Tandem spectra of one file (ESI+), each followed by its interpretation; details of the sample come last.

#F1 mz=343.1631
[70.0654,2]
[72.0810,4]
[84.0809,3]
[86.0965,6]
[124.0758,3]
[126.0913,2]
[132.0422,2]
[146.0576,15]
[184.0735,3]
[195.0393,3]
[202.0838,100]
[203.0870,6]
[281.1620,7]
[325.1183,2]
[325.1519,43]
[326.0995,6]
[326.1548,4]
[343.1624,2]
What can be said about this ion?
Precursor loses H2O to 325.1519. Fragments with one fitting formula: 86.0965 C5H12N+. Tentative formulas, best first: C17H24N2NaO4+, score 0.22. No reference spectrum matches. tR 212 s.

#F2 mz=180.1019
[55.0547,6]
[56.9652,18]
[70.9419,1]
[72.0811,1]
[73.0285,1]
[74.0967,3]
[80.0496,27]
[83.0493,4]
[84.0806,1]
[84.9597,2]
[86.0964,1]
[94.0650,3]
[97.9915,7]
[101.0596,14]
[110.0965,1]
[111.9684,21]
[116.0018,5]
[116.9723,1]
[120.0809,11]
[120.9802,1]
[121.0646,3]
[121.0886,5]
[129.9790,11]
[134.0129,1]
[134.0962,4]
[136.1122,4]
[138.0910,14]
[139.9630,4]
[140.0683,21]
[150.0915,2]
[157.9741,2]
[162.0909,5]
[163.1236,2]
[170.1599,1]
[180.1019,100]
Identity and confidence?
Ion formula C10H14NO2+; adduct and structure open. A better scan would help confirm this. (p = 0.97). tR 213 s.
Peak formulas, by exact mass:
- 55.0547: C4H7+ (C6H7NO2 lost)
- 80.0496: C5H6N+ (C5H8O2 lost)
- 83.0493: C5H7O+ (C5H7NO lost)
- 84.0806: C5H10N+ (C5H4O2 lost)
- 94.0650: C6H8N+ (C4H6O2 lost)
- 101.0596: C5H9O2+ (C5H5N lost)
- 110.0965: C7H12N+ (C3H2O2 lost)
- 120.0809: C8H10N+ (C2H4O2 lost)
- 121.0646: C8H9O+ (C2H5NO lost)
- 121.0886: C8H11N+•
- 134.0962: C9H12N+ (CH2O2 lost)
- 136.1122: C9H14N+ (CO2 lost)
- 138.0910: C8H12NO+ (C2H2O lost)
- 150.0915: C9H12NO+ (CH2O lost)
- 162.0909: C10H12NO+ (H2O lost)
- 180.1019: C10H14NO2+ precursor

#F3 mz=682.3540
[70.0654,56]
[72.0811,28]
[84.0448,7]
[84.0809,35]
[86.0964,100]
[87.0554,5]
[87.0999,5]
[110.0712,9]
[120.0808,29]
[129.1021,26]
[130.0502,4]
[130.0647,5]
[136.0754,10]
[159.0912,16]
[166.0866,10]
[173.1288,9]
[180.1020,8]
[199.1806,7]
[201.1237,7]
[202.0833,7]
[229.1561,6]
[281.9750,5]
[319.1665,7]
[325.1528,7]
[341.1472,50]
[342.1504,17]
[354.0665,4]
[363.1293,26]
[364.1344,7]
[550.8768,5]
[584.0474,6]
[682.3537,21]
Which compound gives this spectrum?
Ion C32H49N7NaO8+, likely [M+Na]+ of C32H49N7O8; structure open. Another ion of the same compound would help confirm this. (p = 0.86). tR 210 s.
Peak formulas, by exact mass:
- 70.0654: C4H8N+
- 72.0811: C4H10N+
- 84.0448: C4H6NO+
- 84.0809: C5H10N+
- 86.0964: C5H12N+
- 87.0554: C3H7N2O+
- 110.0712: C5H8N3+
- 120.0808: C8H10N+
- 129.1021: C6H13N2O+
- 130.0502: C5H8NO3+
- 130.0647: C9H8N+
- 136.0754: C8H10NO+
- 159.0912: C10H11N2+
- 166.0866: C9H12NO2+
- 173.1288: C8H17N2O2+
- 180.1020: C10H14NO2+
- 199.1806: C11H23N2O+
- 201.1237: C9H17N2O3+
- 229.1561: C14H22NaO+
- 325.1528: C17H22N2NaO3+
- 363.1293: C16H19N4O6+
- 682.3537: C32H49N7NaO8+ precursor

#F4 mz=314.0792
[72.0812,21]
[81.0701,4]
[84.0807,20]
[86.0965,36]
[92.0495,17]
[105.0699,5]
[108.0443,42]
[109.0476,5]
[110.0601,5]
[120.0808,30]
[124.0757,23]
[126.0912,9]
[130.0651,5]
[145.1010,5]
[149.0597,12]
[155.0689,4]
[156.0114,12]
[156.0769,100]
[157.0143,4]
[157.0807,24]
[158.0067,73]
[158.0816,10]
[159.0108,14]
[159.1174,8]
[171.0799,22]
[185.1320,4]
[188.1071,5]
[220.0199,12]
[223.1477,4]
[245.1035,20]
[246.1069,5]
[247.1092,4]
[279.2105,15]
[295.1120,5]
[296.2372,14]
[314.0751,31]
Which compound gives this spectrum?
Fragments with one fitting formula: 159.1174 C12H15+, 156.0769 C6H10N3O2+, 130.0651 C9H8N+, 126.0912 C7H12NO+, 124.0757 C7H10NO+, 120.0808 C8H10N+, 110.0601 C6H8NO+, 108.0443 C6H6NO+, 105.0699 C8H9+, 92.0495 C6H6N+, 86.0965 C5H12N+, 84.0807 C5H10N+, 72.0812 C4H10N+. Commonly read as 120.0808 (phenylalanine immonium), 86.0965 (leucine or isoleucine immonium), 84.0807 (lysine or pipecolate immonium), though other structures fit. Formula: undetermined. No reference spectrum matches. tR 217 s.

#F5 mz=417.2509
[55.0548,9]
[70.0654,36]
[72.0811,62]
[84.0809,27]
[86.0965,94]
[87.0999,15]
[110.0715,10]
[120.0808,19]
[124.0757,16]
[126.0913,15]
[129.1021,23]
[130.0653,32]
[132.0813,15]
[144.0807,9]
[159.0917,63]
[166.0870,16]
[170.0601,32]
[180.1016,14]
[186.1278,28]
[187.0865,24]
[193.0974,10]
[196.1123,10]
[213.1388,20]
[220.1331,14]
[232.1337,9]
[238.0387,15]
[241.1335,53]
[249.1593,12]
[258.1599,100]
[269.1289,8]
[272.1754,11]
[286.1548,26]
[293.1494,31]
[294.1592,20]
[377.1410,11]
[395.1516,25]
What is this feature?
Tentatively CCC(C)C(NC(=O)C(NC(=O)C(N)Cc1c[nH]c2ccccc12)C(C)C)C(=O)O or a related isomer (C22H32N4O4, [M+H]+). (p = 0.52). tR 204 s.
Peak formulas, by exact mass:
- 55.0548: C4H7+
- 70.0654: C4H8N+
- 72.0811: C4H10N+
- 84.0809: C5H10N+
- 86.0965: C5H12N+
- 110.0715: C5H8N3+
- 120.0808: C8H10N+
- 124.0757: C7H10NO+
- 126.0913: C7H12NO+
- 129.1021: C6H13N2O+
- 130.0653: C9H8N+
- 132.0813: C9H10N+
- 144.0807: C10H10N+
- 159.0917: C10H11N2+
- 166.0870: C9H12NO2+
- 170.0601: C11H8NO+
- 180.1016: C10H14NO2+
- 186.1278: C13H16N+
- 187.0865: C11H11N2O+
- 193.0974: C10H13N2O2+
- 196.1123: C14H14N+
- 213.1388: C14H17N2+
- 220.1331: C13H18NO2+ (C9H15N3O2 lost)
- 232.1337: C14H18NO2+ (C8H15N3O2 lost)
- 241.1335: C15H17N2O+ (C7H16N2O3 lost)
- 249.1593: C14H21N2O2+ (C8H12N2O2 lost)
- 258.1599: C15H20N3O+ (C7H13NO3 lost)
- 269.1289: C16H17N2O2+ (C6H16N2O2 lost)
- 272.1754: C16H22N3O+ (C6H11NO3 lost)
- 286.1548: C16H20N3O2+ (C6H13NO2 lost)
- 293.1494: C15H21N2O4+ (C7H12N2 lost)
Candidates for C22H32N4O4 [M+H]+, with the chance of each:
- CCC(C)C(NC(=O)C(NC(=O)C(N)Cc1c[nH]c2ccccc12)C(C)C)C(=O)O 37%
- CC(C)CC(NC(=O)C(NC(=O)C(N)Cc1c[nH]c2ccccc12)C(C)C)C(=O)O 17%
- something else 46%

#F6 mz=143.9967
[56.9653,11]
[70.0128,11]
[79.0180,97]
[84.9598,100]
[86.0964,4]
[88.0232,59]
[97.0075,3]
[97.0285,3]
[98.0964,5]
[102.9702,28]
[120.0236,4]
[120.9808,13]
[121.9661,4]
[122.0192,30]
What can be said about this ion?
Fragments with one fitting formula: 79.0180 C5H3O+. Formula: undetermined. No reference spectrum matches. tR 208 s.

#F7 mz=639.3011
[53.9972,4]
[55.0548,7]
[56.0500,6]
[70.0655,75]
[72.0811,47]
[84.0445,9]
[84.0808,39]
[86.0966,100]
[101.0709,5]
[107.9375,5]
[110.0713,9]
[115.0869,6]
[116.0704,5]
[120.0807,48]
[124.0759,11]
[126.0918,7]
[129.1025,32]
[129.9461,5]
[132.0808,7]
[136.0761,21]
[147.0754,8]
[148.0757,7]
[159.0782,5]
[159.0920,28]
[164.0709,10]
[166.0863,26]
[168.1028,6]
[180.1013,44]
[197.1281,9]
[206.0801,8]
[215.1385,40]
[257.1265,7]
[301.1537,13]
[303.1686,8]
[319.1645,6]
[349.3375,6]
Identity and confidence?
Fragments with one fitting formula: 159.0920 C10H11N2+, 136.0761 C8H10NO+, 132.0808 C9H10N+, 129.1025 C6H13N2O+, 126.0918 C7H12NO+, 124.0759 C7H10NO+, 120.0807 C8H10N+, 116.0704 C5H10NO2+, 115.0869 C5H11N2O+, 110.0713 C5H8N3+, 86.0966 C5H12N+, 84.0808 C5H10N+, 84.0445 C4H6NO+, 72.0811 C4H10N+, 70.0655 C4H8N+, 56.0500 C3H6N+, 55.0548 C4H7+. Commonly read as 159.0920 (tryptophan immonium), 136.0761 (tyrosine immonium), 120.0807 (phenylalanine immonium), though other structures fit. Formula: undetermined. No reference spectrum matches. tR 218 s.

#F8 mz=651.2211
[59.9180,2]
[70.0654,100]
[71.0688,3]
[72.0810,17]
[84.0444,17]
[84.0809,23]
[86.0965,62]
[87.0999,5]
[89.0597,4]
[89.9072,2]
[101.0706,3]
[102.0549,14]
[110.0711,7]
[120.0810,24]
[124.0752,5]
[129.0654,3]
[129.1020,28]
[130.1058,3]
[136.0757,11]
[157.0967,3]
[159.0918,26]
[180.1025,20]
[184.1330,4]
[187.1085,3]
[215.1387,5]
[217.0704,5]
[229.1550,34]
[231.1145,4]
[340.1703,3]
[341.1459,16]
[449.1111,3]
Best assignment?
Fragments with one fitting formula: 159.0918 C10H11N2+, 136.0757 C8H10NO+, 120.0810 C8H10N+, 110.0711 C5H8N3+, 102.0549 C4H8NO2+, 86.0965 C5H12N+, 84.0809 C5H10N+, 84.0444 C4H6NO+, 72.0810 C4H10N+, 70.0654 C4H8N+. Commonly read as 159.0918 (tryptophan immonium), 120.0810 (phenylalanine immonium), 86.0965 (leucine or isoleucine immonium), though other structures fit. Formula: undetermined. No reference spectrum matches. tR 217 s.

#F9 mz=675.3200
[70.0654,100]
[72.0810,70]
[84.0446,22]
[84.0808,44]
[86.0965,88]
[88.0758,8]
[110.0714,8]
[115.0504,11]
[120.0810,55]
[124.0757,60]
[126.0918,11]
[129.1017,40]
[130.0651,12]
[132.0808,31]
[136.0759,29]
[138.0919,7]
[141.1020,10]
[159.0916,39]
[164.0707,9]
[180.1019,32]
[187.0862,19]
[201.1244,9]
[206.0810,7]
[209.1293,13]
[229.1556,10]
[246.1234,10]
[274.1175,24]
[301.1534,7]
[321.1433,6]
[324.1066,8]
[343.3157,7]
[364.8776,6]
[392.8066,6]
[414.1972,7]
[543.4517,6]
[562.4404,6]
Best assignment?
Fragments with one fitting formula: 159.0916 C10H11N2+, 138.0919 C8H12NO+, 136.0759 C8H10NO+, 132.0808 C9H10N+, 130.0651 C9H8N+, 126.0918 C7H12NO+, 124.0757 C7H10NO+, 120.0810 C8H10N+, 115.0504 C4H7N2O2+, 110.0714 C5H8N3+, 88.0758 C4H10NO+, 86.0965 C5H12N+, 84.0808 C5H10N+, 84.0446 C4H6NO+, 72.0810 C4H10N+, 70.0654 C4H8N+. Commonly read as 159.0916 (tryptophan immonium), 136.0759 (tyrosine immonium), 120.0810 (phenylalanine immonium), though other structures fit. Formula: undetermined. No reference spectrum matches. tR 219 s.

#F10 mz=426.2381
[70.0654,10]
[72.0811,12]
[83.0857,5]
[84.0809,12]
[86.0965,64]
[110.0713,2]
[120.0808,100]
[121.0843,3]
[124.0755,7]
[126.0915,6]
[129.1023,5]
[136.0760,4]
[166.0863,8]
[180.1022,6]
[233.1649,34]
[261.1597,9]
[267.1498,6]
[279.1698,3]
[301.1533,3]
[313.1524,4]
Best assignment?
Tentatively Leu-Phe-Phe, CC(C)CC(N)C(=O)NC(Cc1ccccc1)C(=O)NC(Cc1ccccc1)C(=O)O or a related isomer (C24H31N3O4, [M+H]+). (p = 0.53). tR 217 s.
Peak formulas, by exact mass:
- 70.0654: C4H8N+
- 72.0811: C4H10N+
- 83.0857: C6H11+
- 84.0809: C5H10N+
- 86.0965: C5H12N+
- 120.0808: C8H10N+
- 124.0755: C7H10NO+
- 126.0915: C7H12NO+
- 129.1023: C6H13N2O+
- 166.0863: C9H12NO2+
- 180.1022: C10H14NO2+
- 233.1649: C14H21N2O+ (C10H11NO3 lost)
- 261.1597: C15H21N2O2+ (C9H11NO2 lost)
- 267.1498: C17H19N2O+ (C7H13NO3 lost)
Candidates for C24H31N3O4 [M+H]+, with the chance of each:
- Phe-Leu-Phe, CC(C)CC(NC(=O)C(N)Cc1ccccc1)C(=O)NC(Cc1ccccc1)C(=O)O 25%
- Leu-Phe-Phe, CC(C)CC(N)C(=O)NC(Cc1ccccc1)C(=O)NC(Cc1ccccc1)C(=O)O 14%
- Phe-Phe-Leu, CC(C)CC(NC(=O)C(Cc1ccccc1)NC(=O)C(N)Cc1ccccc1)C(=O)O 4%
- Phe-Ile-Phe, CCC(C)C(NC(=O)C(N)Cc1ccccc1)C(=O)NC(Cc1ccccc1)C(=O)O 3%
- something else 54%

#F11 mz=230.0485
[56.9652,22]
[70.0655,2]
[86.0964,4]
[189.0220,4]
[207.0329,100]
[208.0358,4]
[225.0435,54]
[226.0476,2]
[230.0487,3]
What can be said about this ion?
Reads as siloxane background ion. (p = 0.95). tR 213 s.

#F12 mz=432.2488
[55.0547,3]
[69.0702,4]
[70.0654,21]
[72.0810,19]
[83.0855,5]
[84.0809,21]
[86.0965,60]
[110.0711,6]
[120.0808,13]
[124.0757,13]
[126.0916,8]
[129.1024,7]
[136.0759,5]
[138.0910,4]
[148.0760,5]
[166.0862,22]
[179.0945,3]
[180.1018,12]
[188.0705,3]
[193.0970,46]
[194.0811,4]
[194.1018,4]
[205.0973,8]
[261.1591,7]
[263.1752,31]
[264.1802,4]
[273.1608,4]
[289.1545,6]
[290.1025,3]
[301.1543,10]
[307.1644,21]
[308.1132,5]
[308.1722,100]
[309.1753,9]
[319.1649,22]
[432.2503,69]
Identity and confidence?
Best ion formula, uncertain: C23H34N3O5+. Another ion of the same compound would help confirm this. (p = 0.63). tR 211 s.
Peak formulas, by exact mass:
- 69.0702: C5H9+
- 70.0654: C4H8N+
- 72.0810: C4H10N+
- 83.0855: C6H11+
- 84.0809: C5H10N+
- 86.0965: C5H12N+
- 110.0711: C5H8N3+
- 120.0808: C8H10N+
- 124.0757: C7H10NO+
- 126.0916: C7H12NO+
- 129.1024: C6H13N2O+
- 136.0759: C8H10NO+
- 148.0760: C9H10NO+
- 166.0862: C9H12NO2+
- 180.1018: C10H14NO2+
- 193.0970: C10H13N2O2+
- 205.0973: C11H13N2O2+
- 261.1591: C15H21N2O2+ (C8H13NO3 lost)
- 263.1752: C15H23N2O2+ (C8H11NO3 lost)
- 273.1608: C16H21N2O2+ (C7H13NO3 lost)
- 289.1545: C16H21N2O3+ (C7H13NO2 lost)
- 301.1543: C17H21N2O3+ (C6H13NO2 lost)
- 307.1644: C16H23N2O4+ (C7H11NO lost)
- 308.1722: C16H24N2O4+•
- 319.1649: C17H23N2O4+ (C6H11NO lost)
- 432.2503: C23H34N3O5+ precursor

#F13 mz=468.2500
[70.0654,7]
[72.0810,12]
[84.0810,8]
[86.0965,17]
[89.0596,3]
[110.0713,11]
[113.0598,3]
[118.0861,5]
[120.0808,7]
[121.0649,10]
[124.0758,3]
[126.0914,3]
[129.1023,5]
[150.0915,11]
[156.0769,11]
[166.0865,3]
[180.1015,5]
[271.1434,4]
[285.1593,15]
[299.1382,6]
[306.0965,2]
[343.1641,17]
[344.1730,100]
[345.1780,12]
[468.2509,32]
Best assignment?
Best ion formula, uncertain: C26H34N3O5+. The call may need more than this one scan. (p = 0.61). tR 217 s.
Peak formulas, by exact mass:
- 70.0654: C4H8N+
- 72.0810: C4H10N+
- 84.0810: C5H10N+
- 86.0965: C5H12N+
- 110.0713: C5H8N3+
- 118.0861: C5H12NO2+
- 120.0808: C8H10N+
- 121.0649: C8H9O+
- 129.1023: C6H13N2O+
- 150.0915: C9H12NO+
- 156.0769: C6H10N3O2+
- 180.1015: C10H14NO2+
- 271.1434: C16H19N2O2+ (C10H15NO3 lost)
- 285.1593: C17H21N2O2+ (C9H13NO3 lost)
- 299.1382: C17H19N2O3+ (C9H15NO2 lost)
- 343.1641: C19H23N2O4+ (C7H11NO lost)
- 344.1730: C19H24N2O4+•
- 468.2509: C26H34N3O5+ precursor

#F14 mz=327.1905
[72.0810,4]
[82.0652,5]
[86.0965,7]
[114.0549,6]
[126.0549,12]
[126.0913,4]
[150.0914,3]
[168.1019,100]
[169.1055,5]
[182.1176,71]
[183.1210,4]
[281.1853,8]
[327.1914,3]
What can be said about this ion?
Ion C16H27N2O5+, likely [M+H]+ of C16H26N2O5; structure open. (p = 0.71). tR 214 s.
Peak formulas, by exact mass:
- 82.0652: C5H8N+
- 86.0965: C5H12N+
- 114.0549: C5H8NO2+
- 126.0549: C6H8NO2+
- 126.0913: C7H12NO+
- 168.1019: C9H14NO2+ (C7H13NO3 lost)
- 182.1176: C10H16NO2+ (C6H11NO3 lost)
- 281.1853: C15H25N2O3+ (CH2O2 lost)
- 327.1914: C16H27N2O5+ precursor

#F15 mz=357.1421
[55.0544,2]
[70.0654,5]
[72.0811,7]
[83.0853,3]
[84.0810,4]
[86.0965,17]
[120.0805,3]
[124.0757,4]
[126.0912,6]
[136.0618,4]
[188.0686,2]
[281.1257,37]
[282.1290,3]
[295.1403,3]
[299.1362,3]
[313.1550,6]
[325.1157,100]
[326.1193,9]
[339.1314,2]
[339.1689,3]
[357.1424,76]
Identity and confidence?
Ion C17H22N2NaO5+, likely [M+Na]+ of C17H22N2O5; structure open. Another ion of the same compound would help confirm this. (p = 0.83). tR 212 s.
Peak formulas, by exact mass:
- 70.0654: C4H8N+
- 72.0811: C4H10N+
- 84.0810: C5H10N+
- 86.0965: C5H12N+
- 124.0757: C7H10NO+
- 126.0912: C7H12NO+
- 281.1257: C15H18N2NaO2+ (C2H4O3 lost)
- 325.1157: C16H18N2NaO4+ (CH4O lost)
- 357.1424: C17H22N2NaO5+ precursor

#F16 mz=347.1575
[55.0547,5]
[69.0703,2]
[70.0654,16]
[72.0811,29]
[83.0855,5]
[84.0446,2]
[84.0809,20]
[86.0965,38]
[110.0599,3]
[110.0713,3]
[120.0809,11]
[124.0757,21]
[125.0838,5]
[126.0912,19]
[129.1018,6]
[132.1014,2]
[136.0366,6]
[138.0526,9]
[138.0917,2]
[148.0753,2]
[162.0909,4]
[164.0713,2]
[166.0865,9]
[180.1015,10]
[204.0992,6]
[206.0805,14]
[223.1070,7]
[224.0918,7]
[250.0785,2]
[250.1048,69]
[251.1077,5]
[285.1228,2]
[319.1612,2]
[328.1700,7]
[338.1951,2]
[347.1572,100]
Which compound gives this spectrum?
Fragments with one fitting formula: 126.0912 C7H12NO+, 124.0757 C7H10NO+, 120.0809 C8H10N+, 86.0965 C5H12N+, 84.0809 C5H10N+, 83.0855 C6H11+, 72.0811 C4H10N+, 70.0654 C4H8N+, 55.0547 C4H7+. Commonly read as 120.0809 (phenylalanine immonium), 86.0965 (leucine or isoleucine immonium), 84.0809 (lysine or pipecolate immonium), though other structures fit. Tentative formulas, best first: C16H24N2NaO5+, score 0.28. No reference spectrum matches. tR 203 s.

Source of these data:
Species: Homo sapiens
Mass spectrometer: Q Exactive
Study design: Human stool samples from people with inflammatory bowel disease were analysed by untargeted LC-MS/MS in positive mode. The set includes solvent blanks, washes, standard mixes and a QC.
Preparation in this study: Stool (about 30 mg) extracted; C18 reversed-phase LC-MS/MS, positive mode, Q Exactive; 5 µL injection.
Clinical group: inflammatory bowel disease
Method: C18 reversed-phase, positive mode, Q Exactive
Material: feces
Dataset: SEED - Hyperbaric
Keywords: stool
